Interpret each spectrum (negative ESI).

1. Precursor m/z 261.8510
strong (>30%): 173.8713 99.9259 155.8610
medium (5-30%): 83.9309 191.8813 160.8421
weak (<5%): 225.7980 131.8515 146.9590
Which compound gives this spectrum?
Likely inorganic or metal-containing ion. Observed at 452 s. Energy setting: 30.

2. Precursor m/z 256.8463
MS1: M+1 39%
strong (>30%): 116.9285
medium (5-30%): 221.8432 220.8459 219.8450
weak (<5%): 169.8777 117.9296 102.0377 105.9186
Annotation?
Likely inorganic or metal-containing ion. Observed at 452 s. Energy setting: 30.

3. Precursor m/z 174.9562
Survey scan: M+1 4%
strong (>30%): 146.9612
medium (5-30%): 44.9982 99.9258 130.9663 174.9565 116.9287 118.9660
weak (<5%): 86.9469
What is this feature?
Likely inorganic or metal-containing ion. Observed at 454 s. Energy setting: 30.

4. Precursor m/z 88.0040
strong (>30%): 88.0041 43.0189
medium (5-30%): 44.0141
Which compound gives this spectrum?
Ion formula C2H2NO3-; adduct and structure open. Observed at 453 s. Energy setting: 30.

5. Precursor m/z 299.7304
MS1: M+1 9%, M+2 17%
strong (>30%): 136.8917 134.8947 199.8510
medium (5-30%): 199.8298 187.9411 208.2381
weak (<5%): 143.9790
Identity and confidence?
Likely inorganic or metal-containing ion. Observed at 451 s. Energy setting: 30.

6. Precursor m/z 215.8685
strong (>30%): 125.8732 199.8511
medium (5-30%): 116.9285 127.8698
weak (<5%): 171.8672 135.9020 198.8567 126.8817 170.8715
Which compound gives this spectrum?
Likely inorganic or metal-containing ion. Observed at 452 s. Energy setting: 30.

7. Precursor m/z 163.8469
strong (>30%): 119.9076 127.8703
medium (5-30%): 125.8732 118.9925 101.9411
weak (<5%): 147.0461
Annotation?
Likely inorganic or metal-containing ion. The spectrum may be mixed. Observed at 454 s. Energy setting: 30.

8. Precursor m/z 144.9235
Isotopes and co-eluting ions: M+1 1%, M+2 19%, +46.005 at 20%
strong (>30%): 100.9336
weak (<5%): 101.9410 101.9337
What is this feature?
Likely inorganic or metal-containing ion. Observed at 455 s. Energy setting: 30.

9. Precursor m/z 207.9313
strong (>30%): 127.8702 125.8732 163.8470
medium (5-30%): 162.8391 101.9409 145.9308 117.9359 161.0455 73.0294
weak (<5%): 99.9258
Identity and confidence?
Likely inorganic or metal-containing ion. The spectrum may be mixed. Observed at 451 s. Energy setting: 30.

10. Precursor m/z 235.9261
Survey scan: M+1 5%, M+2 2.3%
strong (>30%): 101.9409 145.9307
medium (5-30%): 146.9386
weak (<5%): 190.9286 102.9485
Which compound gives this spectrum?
Likely inorganic or metal-containing ion. Observed at 455 s. Energy setting: 30.

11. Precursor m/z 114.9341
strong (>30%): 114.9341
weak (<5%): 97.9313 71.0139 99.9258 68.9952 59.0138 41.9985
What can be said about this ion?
Likely inorganic or metal-containing ion. This scan alone may not settle the call. Observed at 455 s. Energy setting: 30.

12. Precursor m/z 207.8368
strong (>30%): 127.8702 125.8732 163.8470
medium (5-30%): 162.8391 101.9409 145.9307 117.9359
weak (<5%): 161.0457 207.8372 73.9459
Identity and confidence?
Likely inorganic or metal-containing ion. Observed at 455 s. Energy setting: 30.

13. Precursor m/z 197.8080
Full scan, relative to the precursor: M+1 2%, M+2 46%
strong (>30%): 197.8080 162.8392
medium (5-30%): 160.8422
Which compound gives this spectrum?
Likely inorganic or metal-containing ion. This scan alone may not settle the call. Observed at 453 s. Energy setting: 30.

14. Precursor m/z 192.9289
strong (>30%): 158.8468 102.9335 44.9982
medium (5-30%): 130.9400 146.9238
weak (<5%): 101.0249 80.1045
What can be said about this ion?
Likely inorganic or metal-containing ion. The spectrum may be mixed. Observed at 454 s. Energy setting: 30.

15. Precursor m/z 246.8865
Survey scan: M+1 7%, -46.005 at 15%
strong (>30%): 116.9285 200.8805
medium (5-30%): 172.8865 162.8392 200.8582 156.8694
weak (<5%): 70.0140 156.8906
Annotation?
Likely inorganic or metal-containing ion. Observed at 452 s. Energy setting: 30.

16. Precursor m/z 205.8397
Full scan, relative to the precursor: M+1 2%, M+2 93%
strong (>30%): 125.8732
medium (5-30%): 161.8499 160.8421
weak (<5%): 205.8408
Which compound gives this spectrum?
Likely inorganic or metal-containing ion. Observed at 455 s. Energy setting: 30.

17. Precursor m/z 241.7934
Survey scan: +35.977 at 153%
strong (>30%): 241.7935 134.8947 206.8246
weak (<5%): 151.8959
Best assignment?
Likely inorganic or metal-containing ion. Observed at 452 s. Energy setting: 30.

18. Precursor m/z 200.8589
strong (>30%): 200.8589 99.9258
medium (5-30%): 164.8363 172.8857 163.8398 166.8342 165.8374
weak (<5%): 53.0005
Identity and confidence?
Likely inorganic or metal-containing ion. Observed at 451 s. Energy setting: 30.

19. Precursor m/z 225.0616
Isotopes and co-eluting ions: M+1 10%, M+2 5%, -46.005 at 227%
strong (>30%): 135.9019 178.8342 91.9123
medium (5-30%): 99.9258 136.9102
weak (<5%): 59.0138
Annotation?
Likely inorganic or metal-containing ion. Observed at 453 s. Energy setting: 30.

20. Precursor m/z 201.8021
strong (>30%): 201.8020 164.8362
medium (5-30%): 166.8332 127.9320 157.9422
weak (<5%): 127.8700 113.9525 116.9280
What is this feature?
Likely inorganic or metal-containing ion. Observed at 455 s. Energy setting: 30.

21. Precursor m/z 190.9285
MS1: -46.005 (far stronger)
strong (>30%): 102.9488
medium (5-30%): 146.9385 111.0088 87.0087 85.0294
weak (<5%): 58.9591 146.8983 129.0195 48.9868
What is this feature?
Likely inorganic or metal-containing ion. Observed at 452 s. Energy setting: 30.

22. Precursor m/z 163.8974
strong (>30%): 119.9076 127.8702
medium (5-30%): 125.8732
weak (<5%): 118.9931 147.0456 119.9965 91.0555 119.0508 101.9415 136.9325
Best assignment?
Likely inorganic or metal-containing ion. Observed at 452 s. Energy setting: 30.

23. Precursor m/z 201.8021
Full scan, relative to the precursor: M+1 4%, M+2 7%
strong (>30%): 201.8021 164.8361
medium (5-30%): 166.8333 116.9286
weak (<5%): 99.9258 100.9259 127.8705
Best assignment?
Likely inorganic or metal-containing ion. Observed at 451 s. Energy setting: 30.

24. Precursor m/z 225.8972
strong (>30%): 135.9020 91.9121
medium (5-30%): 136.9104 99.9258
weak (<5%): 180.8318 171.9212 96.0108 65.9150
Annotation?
Likely inorganic or metal-containing ion. Observed at 452 s. Energy setting: 30.

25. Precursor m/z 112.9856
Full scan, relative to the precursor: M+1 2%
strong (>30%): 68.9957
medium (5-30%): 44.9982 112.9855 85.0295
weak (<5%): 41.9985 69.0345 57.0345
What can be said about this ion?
[M-H]- of C2HF3O2, probably Trifluoroacetic acid, O=C(O)C(F)(F)F. Likely class: Carboxylic acids and derivatives. This scan alone may not settle the call. Observed at 452 s. Energy setting: 30.
Assigned peaks: m/z 68.9957 CF3- (CO2 lost); m/z 112.9855 precursor
Chance of each structure for C2HF3O2 [M-H]-: Trifluoroacetic acid, O=C(O)C(F)(F)F: 78%; other: 22%

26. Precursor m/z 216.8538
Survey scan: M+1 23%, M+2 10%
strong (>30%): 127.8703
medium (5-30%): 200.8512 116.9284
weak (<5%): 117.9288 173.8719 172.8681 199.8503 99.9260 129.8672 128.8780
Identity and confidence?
Likely inorganic or metal-containing ion. Observed at 454 s. Energy setting: 30.

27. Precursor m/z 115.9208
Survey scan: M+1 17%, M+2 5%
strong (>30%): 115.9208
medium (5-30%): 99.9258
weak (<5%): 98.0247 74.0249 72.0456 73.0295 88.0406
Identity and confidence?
Likely inorganic or metal-containing ion. This scan alone may not settle the call. Observed at 454 s. Energy setting: 30.

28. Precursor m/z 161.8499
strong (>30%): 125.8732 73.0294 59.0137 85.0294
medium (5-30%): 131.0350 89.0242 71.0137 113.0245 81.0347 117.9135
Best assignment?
Precursor loses HCl to 125.8732. No confident formula. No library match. Observed at 455 s. Energy setting: 30.

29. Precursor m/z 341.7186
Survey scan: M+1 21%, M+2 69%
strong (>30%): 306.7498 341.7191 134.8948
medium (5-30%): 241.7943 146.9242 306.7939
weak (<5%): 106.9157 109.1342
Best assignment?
Likely inorganic or metal-containing ion. Observed at 451 s. Energy setting: 30.

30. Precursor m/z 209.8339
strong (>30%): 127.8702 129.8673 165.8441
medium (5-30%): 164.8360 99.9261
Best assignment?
Likely inorganic or metal-containing ion. Observed at 451 s. Energy setting: 30.

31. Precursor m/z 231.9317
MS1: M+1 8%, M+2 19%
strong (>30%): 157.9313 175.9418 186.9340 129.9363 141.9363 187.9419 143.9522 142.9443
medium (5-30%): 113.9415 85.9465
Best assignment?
Likely inorganic or metal-containing ion. Observed at 452 s. Energy setting: 30.

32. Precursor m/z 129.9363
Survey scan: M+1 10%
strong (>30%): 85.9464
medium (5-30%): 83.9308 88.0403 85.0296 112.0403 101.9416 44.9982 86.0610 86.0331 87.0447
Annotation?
Likely inorganic or metal-containing ion. Observed at 452 s. Energy setting: 30.

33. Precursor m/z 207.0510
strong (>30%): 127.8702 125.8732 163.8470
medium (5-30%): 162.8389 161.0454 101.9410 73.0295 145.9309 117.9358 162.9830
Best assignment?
Ion formula C7H11O7-; adduct and structure open. Some main peaks are unassigned, so the spectrum may be mixed. The spectrum may be mixed. Observed at 452 s. Energy setting: 30.

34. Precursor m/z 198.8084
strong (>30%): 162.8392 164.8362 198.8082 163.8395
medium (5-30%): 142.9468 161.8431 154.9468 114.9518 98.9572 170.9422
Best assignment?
Likely inorganic or metal-containing ion. Observed at 455 s. Energy setting: 30.

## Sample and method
Sample origin: Lacticaseibacillus casei
Mass spectrometer: Thermo Orbitrap Exploris 120
Study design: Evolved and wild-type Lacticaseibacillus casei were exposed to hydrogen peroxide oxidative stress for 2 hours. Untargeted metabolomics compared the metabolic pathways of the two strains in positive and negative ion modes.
Material: bacterial cells
Medium: MRS
Time: 2 hours
Method: negative ion mode, reversed phase
Dose: 1.5 mM
Genotype: wild type
Treatment: hydrogen peroxide oxidative stress
Data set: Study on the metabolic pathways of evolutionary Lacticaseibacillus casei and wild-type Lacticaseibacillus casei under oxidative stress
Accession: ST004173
